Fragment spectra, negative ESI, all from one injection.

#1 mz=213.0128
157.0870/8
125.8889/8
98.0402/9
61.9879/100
Reads as inorganic or metal-containing ion. Estimated probability 0.65.

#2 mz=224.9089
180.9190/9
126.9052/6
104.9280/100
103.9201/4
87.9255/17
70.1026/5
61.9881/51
Reads as inorganic or metal-containing ion. Estimated probability 0.80.

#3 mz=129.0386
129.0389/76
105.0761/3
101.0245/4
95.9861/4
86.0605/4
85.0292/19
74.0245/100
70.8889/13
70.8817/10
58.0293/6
Not annotated.

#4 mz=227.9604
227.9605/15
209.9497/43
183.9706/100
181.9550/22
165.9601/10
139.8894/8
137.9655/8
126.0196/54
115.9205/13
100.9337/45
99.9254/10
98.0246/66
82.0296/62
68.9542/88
Reads as inorganic or metal-containing ion. Estimated probability 0.65.

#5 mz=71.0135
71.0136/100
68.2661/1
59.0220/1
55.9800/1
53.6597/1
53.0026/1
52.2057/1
Best ion formula, uncertain: C3H3O2-.

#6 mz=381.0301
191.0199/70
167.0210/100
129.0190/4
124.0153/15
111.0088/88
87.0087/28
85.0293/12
Ranked ion formulas (unconfirmed): C11H8F3N4O8- 0.54. Top candidate: [M-H]- of C11H9F3N4O8. Assuming C11H8F3N4O8-: main product ions: 167.0210 C5H3N4O3-, 124.0153 C4H2N3O2-, 111.0088 C5H3O3-, 87.0087 C3H3O3-, 85.0293 C4H5O2-.

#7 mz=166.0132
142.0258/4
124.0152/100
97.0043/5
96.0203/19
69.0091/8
Not annotated.

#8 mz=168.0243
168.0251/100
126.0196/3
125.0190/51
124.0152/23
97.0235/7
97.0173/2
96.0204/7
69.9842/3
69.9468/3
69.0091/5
Neutral losses: HNCO to 125.0190.
